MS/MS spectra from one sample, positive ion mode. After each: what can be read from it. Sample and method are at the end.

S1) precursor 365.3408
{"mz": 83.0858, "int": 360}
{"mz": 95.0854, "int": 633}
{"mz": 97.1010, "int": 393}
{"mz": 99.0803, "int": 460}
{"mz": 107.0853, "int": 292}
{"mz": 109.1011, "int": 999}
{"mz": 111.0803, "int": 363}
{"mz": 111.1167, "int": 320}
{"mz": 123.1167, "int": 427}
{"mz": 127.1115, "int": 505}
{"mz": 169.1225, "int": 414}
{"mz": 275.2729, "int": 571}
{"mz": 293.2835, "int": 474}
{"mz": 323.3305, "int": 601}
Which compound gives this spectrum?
Tentatively the lipid FA 24:2 (C24H44O2, [M+H]+). (p = 0.50). Elutes at 7.2 min.
Fragment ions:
- 83.0858: C6H11+
- 95.0854: C7H11+
- 97.1010: C7H13+
- 99.0803: C6H11O+
- 107.0853: C8H11+
- 109.1011: C8H13+
- 111.0803: C7H11O+
- 111.1167: C8H15+
- 123.1167: C9H15+
- 127.1115: C8H15O+
- 169.1225: C10H17O2+
- 275.2729: C20H35+ loss of C4H10O2
- 293.2835: C20H37O+ loss of C4H8O
- 323.3305: C22H43O+ loss of C2H2O

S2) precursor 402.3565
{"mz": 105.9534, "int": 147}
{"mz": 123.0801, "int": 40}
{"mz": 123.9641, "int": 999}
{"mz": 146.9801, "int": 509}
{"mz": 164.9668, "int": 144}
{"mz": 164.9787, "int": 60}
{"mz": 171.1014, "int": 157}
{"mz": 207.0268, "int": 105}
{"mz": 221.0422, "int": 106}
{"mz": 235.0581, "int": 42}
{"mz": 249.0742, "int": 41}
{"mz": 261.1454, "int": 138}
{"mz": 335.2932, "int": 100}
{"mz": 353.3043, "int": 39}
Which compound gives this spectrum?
Best ion formula, uncertain: C23H48NO4+. Much of the strong signal is not assigned to this ion. Elutes at 6.6 min.

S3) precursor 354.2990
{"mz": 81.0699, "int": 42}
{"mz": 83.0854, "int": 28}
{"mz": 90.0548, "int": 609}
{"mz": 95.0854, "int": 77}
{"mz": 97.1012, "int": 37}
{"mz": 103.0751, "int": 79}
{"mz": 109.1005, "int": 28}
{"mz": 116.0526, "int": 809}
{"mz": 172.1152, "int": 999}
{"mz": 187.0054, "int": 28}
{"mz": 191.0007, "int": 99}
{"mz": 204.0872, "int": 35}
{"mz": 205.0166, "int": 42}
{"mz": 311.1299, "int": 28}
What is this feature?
C21H40NO3+; most likely C21H39NO3 as [M+H]+. No structure assigned. Much of the strong signal is not assigned to this ion. Elutes at 6.2 min.

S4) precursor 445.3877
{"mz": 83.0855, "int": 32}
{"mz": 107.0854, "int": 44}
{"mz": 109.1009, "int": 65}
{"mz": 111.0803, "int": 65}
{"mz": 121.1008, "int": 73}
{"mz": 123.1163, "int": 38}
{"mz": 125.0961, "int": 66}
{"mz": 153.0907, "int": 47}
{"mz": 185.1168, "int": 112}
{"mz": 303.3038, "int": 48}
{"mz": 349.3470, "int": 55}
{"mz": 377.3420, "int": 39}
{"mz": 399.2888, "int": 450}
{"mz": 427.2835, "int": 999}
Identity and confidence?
Fragments with one fitting formula: 125.0961 C8H13O+, 121.1008 C9H13+, 111.0803 C7H11O+, 109.1009 C8H13+. Elutes at 6.7 min.

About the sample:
Source: Homo sapiens
Acquired on: Q Exactive
Study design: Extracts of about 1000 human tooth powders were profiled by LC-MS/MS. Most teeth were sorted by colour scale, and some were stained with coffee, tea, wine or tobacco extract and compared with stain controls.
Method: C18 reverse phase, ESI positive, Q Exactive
Material: tooth powder
Extract: methanol-water (1:1)
Clinical group: no disease reported
Title: phase2 1000 teeth
